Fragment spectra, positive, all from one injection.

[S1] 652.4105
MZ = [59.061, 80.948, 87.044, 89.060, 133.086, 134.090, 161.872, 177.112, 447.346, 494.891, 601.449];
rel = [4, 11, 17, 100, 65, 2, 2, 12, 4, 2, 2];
assignment = ["", "", "C4H7O2+", "C4H9O2+", "", "", "", "C8H17O4+", "", "", ""]
Identity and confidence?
[M+NH4]+ of C28H58O15, probably HO-PEG14-OH, OCCOCCOCCOCCOCCOCCOCCOCCOCCOCCOCCOCCOCCOCCO. Class: Organooxygen compounds. (p = 0.85). RT 424 s.
Ranked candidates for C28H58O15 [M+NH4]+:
- 85% HO-PEG14-OH, OCCOCCOCCOCCOCCOCCOCCOCCOCCOCCOCCOCCOCCOCCO
- 15% something else

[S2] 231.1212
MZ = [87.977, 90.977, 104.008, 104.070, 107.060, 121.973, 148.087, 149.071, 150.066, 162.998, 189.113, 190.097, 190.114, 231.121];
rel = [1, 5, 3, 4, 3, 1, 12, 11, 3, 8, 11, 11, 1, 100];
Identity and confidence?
By mass alone: 148.087 C8H10N3+, 107.060 C6H7N2+. RT 429 s.

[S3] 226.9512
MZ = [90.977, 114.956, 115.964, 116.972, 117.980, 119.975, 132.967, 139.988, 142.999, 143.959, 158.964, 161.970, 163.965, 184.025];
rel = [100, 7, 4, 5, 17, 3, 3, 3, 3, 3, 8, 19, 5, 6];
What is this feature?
Likely inorganic or metal-containing ion. (p = 0.80). RT 427 s.

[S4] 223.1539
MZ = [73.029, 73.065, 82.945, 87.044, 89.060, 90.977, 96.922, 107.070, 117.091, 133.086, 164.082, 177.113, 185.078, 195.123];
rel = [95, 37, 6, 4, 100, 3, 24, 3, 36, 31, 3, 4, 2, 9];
assignment = ["C3H5O2+ (C7H18O3 lost)", "C4H9O+ (C6H14O4 lost)", "", "", "C4H9O2+ (C6H14O3 lost)", "", "", "", "C6H13O2+ (C4H10O3 lost)", "", "", "", "", "C8H19O5+ (C2H4 lost)"]
What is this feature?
Tentatively 3,6,9,12-Tetraoxatetradecan-1-ol, CCOCCOCCOCCOCCO or a related isomer (C10H22O5, [M+H]+). Class: Organooxygen compounds. (p = 0.51). RT 430 s.
Ranked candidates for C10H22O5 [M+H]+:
- 44% 3,6,9,12-Tetraoxatetradecan-1-ol, CCOCCOCCOCCOCCO
- 56% something else

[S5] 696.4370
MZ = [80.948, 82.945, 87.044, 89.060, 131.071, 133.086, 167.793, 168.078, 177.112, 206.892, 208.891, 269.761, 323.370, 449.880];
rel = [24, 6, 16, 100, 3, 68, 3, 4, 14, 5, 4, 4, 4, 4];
assignment = ["", "", "C4H7O2+", "C4H9O2+", "", "", "", "", "C8H17O4+", "", "", "", "", ""]
Annotation?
[M+NH4]+ of C30H62O16, probably HO-PEG15-OH, OCCOCCOCCOCCOCCOCCOCCOCCOCCOCCOCCOCCOCCOCCOCCO. Class: Organooxygen compounds. (p = 0.87). RT 427 s.
Ranked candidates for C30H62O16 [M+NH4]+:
- 87% HO-PEG15-OH, OCCOCCOCCOCCOCCOCCOCCOCCOCCOCCOCCOCCOCCOCCOCCO
- 13% something else

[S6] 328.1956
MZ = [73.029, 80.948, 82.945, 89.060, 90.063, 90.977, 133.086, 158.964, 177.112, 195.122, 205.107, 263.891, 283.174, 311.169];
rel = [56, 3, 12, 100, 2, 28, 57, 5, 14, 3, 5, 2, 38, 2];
assignment = ["C3H5O2+", "", "", "C4H9O2+", "", "", "", "", "C8H17O4+ (C5H13NO4 lost)", "", "", "", "C12H27O7+ (CH3NO lost)", ""]
What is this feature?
[M+NH4]+ of C13H26O8, probably O=COCCOCCOCCOCCOCCOCCO. Class: Carboxylic acids and derivatives. (p = 0.75). RT 428 s.
Ranked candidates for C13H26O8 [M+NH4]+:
- 75% O=COCCOCCOCCOCCOCCOCCO
- 25% something else

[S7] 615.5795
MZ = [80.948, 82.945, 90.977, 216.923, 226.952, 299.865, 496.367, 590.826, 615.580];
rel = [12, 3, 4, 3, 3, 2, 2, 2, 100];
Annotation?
Likely inorganic or metal-containing ion. (p = 0.80). RT 426 s.

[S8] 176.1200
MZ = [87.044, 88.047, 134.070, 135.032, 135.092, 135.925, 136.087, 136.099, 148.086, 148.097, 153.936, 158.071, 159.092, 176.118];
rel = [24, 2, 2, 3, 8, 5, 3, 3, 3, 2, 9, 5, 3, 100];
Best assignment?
Best ion formula, uncertain: C10H14N3+. RT 427 s.

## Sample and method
Source given for the study: environmental samples
Acquired on: Q Exactive
Preparation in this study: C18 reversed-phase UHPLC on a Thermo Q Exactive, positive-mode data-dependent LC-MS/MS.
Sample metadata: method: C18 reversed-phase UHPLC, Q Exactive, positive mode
Study: EMP 500 Metabolomics
Tags: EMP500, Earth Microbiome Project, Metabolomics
